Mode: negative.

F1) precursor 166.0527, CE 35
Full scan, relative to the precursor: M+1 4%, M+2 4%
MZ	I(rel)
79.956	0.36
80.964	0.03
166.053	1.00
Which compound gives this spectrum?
Likely inorganic or metal-containing ion. This scan alone may not settle the call. tR 1.8 min.

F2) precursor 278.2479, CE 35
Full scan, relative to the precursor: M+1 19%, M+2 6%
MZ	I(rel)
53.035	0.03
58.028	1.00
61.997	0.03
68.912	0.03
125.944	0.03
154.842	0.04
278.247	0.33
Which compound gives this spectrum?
Likely formula C18H33NO ([M-H]-, ion C18H32NO-). tR 1.8 min.

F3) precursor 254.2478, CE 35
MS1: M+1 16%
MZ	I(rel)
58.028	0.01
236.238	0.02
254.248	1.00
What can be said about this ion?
Ion formula C16H32NO-; adduct and structure open. tR 1.8 min.
Fragment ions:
  m/z 236.238 C16H30N- loss of H2O
  m/z 254.248 precursor

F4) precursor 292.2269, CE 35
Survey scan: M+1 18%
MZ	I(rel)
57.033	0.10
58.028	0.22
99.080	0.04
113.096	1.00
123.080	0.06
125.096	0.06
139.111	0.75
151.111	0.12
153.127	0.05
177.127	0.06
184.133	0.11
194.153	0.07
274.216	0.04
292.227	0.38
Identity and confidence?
Ion formula C18H30NO2-; adduct and structure open. Much of the strong signal is not assigned to this ion. tR 1.8 min.

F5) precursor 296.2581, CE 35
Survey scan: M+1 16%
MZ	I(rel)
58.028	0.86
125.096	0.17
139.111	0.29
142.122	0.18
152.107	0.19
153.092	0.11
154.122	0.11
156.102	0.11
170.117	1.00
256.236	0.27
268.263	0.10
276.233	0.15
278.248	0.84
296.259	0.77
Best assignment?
Ion formula C18H34NO2-; adduct and structure open. tR 1.9 min.

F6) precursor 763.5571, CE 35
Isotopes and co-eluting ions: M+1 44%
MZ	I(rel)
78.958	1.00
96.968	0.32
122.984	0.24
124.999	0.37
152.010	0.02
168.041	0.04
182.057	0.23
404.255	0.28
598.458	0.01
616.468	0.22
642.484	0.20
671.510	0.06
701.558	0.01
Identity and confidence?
Best ion formula, uncertain: C40H80N2O9P-. Much of the strong signal is not assigned to this ion. tR 1.9 min.

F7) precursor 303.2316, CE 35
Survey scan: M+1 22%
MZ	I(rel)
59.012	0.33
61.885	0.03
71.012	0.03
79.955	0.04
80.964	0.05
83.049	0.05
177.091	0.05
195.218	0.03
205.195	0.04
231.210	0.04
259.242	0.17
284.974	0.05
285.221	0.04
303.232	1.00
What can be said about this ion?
Ion formula C20H31O2-; adduct and structure open. tR 1.9 min.

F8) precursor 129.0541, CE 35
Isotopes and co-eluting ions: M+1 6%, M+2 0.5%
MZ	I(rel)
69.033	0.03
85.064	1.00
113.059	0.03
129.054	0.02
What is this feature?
Likely formula C6H10O3 ([M-H]-, ion C6H9O3-). tR 2.0 min.

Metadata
Species: Mus musculus
MS platform: Thermo Q Exactive Orbitrap
Genotype: wild type
Material: placenta
Method: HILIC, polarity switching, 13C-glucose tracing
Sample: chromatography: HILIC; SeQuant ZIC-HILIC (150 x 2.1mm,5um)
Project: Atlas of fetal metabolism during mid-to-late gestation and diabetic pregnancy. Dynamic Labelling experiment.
